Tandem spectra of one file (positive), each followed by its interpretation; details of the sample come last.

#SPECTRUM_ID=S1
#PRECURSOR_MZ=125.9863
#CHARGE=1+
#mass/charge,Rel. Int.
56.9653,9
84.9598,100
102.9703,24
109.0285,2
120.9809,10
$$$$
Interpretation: Likely calcium adduct ion: CaC3H4NO2+. (p = 0.65). RT 5 s.

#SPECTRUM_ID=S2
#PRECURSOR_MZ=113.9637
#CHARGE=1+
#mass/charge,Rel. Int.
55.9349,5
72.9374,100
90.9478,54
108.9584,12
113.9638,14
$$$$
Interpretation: Likely iron adduct ion: FeC2H4NO+. (p = 0.97). RT 5 s.

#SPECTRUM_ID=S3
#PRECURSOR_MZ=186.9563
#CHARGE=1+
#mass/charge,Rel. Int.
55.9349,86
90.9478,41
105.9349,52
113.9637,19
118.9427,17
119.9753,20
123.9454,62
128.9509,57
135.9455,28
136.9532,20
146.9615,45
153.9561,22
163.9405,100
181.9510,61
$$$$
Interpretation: Reads as inorganic or metal-containing ion. (p = 0.80). RT 5 s.

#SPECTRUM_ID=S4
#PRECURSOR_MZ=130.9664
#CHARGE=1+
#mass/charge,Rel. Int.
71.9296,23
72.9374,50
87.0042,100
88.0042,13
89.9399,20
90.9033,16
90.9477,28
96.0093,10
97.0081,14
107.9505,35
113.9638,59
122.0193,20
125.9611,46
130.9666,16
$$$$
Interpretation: Likely iron adduct ion: FeC2H5NO2+. (p = 0.97). RT 6 s.

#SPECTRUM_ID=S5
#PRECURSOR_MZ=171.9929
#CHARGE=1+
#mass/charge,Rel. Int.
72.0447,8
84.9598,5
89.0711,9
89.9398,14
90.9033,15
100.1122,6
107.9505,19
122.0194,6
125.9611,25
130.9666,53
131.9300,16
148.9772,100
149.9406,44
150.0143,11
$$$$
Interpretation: Reads as inorganic or metal-containing ion. (p = 0.80). RT 6 s.

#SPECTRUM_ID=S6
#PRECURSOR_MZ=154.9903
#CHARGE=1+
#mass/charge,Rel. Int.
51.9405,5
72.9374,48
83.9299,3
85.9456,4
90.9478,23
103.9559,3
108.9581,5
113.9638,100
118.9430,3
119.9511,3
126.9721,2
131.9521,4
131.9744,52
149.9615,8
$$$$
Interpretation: Reads as inorganic or metal-containing ion. (p = 0.80). RT 6 s.

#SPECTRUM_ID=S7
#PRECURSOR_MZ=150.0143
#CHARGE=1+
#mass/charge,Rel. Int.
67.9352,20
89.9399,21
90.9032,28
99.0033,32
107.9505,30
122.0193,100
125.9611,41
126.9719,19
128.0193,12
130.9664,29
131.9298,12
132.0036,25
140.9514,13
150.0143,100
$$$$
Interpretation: Reads as inorganic or metal-containing ion. A better scan would help confirm this. (p = 0.78). RT 6 s.

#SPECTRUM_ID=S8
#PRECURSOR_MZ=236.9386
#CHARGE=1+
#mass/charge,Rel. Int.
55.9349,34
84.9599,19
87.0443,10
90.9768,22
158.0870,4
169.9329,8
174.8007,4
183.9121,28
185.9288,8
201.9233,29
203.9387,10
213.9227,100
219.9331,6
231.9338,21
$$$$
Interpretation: Reads as inorganic or metal-containing ion. (p = 0.80). RT 6 s.

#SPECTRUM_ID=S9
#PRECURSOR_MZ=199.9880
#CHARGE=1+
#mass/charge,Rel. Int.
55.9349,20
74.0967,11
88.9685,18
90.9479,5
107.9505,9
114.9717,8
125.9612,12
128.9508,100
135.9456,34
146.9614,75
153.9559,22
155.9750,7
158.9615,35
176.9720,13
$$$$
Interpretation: Reads as inorganic or metal-containing ion. (p = 0.80). RT 7 s.

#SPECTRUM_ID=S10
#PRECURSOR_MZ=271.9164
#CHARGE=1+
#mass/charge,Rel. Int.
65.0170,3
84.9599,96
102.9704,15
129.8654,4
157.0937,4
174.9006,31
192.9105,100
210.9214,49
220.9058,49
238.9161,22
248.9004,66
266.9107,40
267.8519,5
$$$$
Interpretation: Reads as inorganic or metal-containing ion. (p = 0.80). RT 7 s.

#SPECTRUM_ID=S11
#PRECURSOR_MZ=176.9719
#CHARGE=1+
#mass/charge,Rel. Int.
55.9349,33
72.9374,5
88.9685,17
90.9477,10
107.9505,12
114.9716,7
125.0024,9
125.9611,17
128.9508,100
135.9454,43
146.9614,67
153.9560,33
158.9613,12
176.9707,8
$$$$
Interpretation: Reads as inorganic or metal-containing ion. (p = 0.80). RT 8 s.

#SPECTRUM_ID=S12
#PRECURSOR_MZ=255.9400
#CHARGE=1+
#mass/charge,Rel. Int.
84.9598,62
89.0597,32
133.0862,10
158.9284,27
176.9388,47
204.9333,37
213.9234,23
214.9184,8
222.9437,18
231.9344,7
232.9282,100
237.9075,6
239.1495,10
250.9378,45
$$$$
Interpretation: Reads as inorganic or metal-containing ion. (p = 0.80). RT 8 s.

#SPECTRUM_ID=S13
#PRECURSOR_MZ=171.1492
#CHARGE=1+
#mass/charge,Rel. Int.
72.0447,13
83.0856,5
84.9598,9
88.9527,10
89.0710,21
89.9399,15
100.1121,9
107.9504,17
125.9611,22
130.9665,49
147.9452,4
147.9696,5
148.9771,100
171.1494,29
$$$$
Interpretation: Main product ions: 100.1121 C6H14N+, 89.0710 C3H9N2O+, 72.0447 C3H6NO+. Ion formula probably C9H19N2O+. Much of the strong signal is not assigned to this ion. RT 11 s.

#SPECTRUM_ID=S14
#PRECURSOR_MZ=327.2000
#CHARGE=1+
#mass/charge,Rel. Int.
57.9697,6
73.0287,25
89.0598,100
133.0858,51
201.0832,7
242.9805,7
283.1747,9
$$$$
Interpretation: Fragment formulas: 283.1747 C12H27O7+, 133.0858 C6H13O3+, 89.0598 C4H9O2+, 73.0287 C3H5O2+. Likely heptaethylene glycol, OCCOCCOCCOCCOCCOCCOCCO (C14H30O8, [M+H]+). Likely class: Organooxygen compounds. (p = 0.73). RT 12 s.
Candidates for C14H30O8 [M+H]+, with the chance of each: heptaethylene glycol, OCCOCCOCCOCCOCCOCCOCCO 0.73; not listed 0.27

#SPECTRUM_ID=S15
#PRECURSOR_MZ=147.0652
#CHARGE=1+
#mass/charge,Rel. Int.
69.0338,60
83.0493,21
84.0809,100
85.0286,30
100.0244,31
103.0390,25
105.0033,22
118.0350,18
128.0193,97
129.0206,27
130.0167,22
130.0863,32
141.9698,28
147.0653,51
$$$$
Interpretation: Precursor loses CH2O2 + H2O to 83.0493. Fragments with one fitting formula: 103.0390 C4H7O3+, 85.0286 C4H5O2+, 84.0809 C5H10N+, 83.0493 C5H7O+, 69.0338 C4H5O+. Formula: undetermined. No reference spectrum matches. RT 13 s.

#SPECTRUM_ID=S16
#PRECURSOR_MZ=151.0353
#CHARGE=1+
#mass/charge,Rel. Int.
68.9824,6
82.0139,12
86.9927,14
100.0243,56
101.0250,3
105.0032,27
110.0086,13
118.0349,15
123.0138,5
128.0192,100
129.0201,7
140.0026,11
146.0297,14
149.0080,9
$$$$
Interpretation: Likely magnesium adduct ion: MgC5H7N2O2+. (p = 0.79). RT 13 s.

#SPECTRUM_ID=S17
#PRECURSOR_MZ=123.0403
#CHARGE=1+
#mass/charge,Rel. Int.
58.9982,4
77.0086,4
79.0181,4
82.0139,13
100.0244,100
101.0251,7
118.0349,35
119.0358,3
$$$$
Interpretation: Likely magnesium adduct ion: MgC4H7N2O+. (p = 0.89). RT 13 s.

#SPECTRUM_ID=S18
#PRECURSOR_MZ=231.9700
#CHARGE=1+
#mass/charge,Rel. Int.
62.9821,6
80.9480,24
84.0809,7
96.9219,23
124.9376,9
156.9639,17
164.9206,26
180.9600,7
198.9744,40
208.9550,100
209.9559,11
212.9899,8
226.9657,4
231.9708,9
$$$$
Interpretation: Reads as inorganic or metal-containing ion. (p = 0.80). RT 14 s.

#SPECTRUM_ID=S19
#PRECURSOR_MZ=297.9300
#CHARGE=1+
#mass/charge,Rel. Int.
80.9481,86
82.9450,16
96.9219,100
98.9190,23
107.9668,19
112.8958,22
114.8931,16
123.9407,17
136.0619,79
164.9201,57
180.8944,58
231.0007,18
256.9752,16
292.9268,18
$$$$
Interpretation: Reads as inorganic or metal-containing ion. (p = 0.65). RT 14 s.

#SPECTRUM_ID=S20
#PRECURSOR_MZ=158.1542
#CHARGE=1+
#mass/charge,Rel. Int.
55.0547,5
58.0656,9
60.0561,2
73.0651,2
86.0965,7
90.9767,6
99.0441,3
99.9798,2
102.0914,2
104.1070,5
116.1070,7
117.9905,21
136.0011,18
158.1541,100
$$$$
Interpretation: Precursor loses C3H6 to 116.1070. Ion formula probably C9H20NO+. A better scan would help confirm this. RT 15 s.

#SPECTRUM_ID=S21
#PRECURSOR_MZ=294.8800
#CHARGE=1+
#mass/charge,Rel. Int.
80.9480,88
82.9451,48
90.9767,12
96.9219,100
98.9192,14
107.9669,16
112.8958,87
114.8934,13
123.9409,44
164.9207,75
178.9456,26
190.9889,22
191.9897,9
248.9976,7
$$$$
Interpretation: Reads as inorganic or metal-containing ion. (p = 0.65). RT 15 s.

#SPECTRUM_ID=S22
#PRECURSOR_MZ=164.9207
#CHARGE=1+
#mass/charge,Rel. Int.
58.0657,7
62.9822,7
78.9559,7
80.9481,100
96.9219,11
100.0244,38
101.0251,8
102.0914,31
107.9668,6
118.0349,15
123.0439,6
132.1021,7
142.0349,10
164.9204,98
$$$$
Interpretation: Formula: undetermined. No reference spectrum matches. RT 15 s.

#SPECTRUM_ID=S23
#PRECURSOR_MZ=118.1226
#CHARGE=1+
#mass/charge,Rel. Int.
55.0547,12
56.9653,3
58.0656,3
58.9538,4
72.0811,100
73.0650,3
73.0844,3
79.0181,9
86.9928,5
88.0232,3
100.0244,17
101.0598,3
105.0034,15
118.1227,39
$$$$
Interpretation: Precursor loses C2H6O to 72.0811. Composition C6H16NO+; not identified further. Likely class: Organonitrogen compounds. A better scan would help confirm this. (p = 0.98). RT 17 s.
Candidates for C6H16NO [M]+, with the chance of each: 2-methylcholine, CC(O)C[N+](C)(C)C 0.20; 3-hydroxypropyl(trimethyl)azanium, C[N+](C)(C)CCCO 0.15; not listed 0.65

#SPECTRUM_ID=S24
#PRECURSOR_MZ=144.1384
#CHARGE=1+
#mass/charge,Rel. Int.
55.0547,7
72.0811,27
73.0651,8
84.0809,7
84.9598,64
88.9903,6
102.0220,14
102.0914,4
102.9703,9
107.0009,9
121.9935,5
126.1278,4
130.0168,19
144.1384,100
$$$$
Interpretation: Fragment formulas: 73.0651 C4H9O+, 72.0811 C4H10N+. Composition C8H18NO+; not identified further. RT 17 s.

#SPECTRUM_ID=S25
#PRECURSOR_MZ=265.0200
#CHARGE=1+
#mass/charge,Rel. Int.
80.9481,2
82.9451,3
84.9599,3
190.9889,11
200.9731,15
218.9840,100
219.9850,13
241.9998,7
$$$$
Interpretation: Reads as inorganic or metal-containing ion. (p = 0.80). RT 18 s.

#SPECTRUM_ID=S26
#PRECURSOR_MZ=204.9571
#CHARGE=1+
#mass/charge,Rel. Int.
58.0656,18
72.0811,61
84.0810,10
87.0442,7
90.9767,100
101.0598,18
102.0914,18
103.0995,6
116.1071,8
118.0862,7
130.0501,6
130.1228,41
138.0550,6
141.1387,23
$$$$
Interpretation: Reads as inorganic or metal-containing ion. A better scan would help confirm this. (p = 0.78). RT 18 s.

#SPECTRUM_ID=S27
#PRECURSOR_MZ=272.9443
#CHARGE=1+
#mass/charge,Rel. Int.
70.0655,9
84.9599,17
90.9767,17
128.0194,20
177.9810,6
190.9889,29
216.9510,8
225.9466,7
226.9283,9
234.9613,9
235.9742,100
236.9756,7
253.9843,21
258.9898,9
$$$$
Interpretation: Reads as inorganic or metal-containing ion. (p = 0.65). RT 18 s.

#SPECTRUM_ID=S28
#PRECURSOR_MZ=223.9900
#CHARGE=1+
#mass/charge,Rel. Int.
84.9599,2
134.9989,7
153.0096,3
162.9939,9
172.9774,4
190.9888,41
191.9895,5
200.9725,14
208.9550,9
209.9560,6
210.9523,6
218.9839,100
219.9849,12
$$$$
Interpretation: Reads as metal adduct ion. (p = 0.58). RT 18 s.

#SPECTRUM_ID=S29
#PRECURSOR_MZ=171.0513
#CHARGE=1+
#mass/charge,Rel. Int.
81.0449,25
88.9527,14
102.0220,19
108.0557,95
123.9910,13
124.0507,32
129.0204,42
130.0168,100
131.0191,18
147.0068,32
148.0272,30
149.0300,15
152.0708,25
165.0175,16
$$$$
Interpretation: Ion formula probably C5H7N4O3+. Another ion of the same compound would help confirm this. Much of the strong signal is not assigned to this ion. RT 18 s.

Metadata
Source given for the study: environmental samples
Acquired on: Q Exactive
Preparation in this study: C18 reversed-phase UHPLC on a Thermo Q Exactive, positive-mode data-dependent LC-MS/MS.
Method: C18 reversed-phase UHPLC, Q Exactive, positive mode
Data set: EMP 500 Metabolomics
